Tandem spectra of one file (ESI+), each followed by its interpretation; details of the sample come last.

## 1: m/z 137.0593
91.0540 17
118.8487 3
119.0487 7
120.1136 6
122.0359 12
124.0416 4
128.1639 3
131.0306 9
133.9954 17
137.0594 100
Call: Ion C8H9O2+, likely [M+H]+ of C8H8O2; structure open. Retention 3.6 min.

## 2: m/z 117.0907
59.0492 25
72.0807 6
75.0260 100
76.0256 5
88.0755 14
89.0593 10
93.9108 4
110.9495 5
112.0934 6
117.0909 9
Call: Ion C6H13O2+, likely [M+H]+ of C6H12O2; structure open. Much of the strong signal is not assigned to this ion. Retention 3.6 min.

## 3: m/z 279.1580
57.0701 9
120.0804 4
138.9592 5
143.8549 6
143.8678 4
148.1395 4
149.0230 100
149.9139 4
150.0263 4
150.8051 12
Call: Ion C16H23O4+, likely [M+H]+ of C16H22O4; structure open. Class: Benzene and substituted derivatives. Confidence 0.88. Retention 3.6 min.
Peak formulas, by exact mass: 149.0230 = C8H5O3+ loss of C8H18O; 57.0701 = C4H9+
Ranked candidates for C16H22O4 [M+H]+: 43% Dibutyl phthalate, CCCCOC(=O)c1ccccc1C(=O)OCCCC; 9% Diisobutyl phthalate, CC(C)COC(=O)c1ccccc1C(=O)OCC(C)C; 4% Octyl hydrogen phthalate, CCCCCCCCOC(=O)c1ccccc1C(=O)O; 44% not listed

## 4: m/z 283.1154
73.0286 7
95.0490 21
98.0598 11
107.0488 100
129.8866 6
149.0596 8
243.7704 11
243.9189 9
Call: By mass alone: 98.0598 C5H8NO+, 95.0490 C6H7O+, 73.0286 C3H5O2+. No formula scored well. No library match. Retention 3.6 min.

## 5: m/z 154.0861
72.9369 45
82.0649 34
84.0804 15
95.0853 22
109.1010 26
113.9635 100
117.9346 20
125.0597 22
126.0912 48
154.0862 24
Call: Composition C8H12NO2+; not identified further. Retention 3.6 min.

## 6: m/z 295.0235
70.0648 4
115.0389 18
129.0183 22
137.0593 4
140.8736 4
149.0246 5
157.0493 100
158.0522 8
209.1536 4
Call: By mass alone: 129.0183 C5H5O4+, 115.0389 C5H7O3+. Formula candidates: C5H13N4NaO5PS+ (78% of fragment height). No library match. Retention 3.6 min.

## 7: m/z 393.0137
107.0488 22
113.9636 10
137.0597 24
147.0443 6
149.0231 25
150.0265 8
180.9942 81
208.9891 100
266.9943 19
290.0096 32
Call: By mass alone: 107.0488 C7H7O+. Formula candidates: C14H9N4O8S+ (88% of fragment height). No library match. Retention 3.6 min.

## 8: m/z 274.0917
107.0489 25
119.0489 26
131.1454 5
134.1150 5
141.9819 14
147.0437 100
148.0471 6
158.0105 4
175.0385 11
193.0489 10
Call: Ion formula probably C11H16NO7+. Another ion of the same compound would help confirm this. Confidence 0.90. Retention 3.6 min.
Peak formulas, by exact mass: 193.0489 = C10H9O4+ loss of CH7NO3; 175.0385 = C10H7O3+ loss of CH9NO4; 147.0437 = C9H7O2+ loss of C2H9NO5; 119.0489 = C8H7O+ loss of C3H9NO6; 107.0489 = C7H7O+ loss of C4H9NO6

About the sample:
Organisms in the study include: Aspergillaceae sp., Meruliaceae sp.
Mass spectrometer: Q Exactive Plus
Material: unwetted wood shavings
Extract: 50/50 methanol/water
Data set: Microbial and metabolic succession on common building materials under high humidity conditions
Keywords: metabolomics, built environment, wood
MassIVE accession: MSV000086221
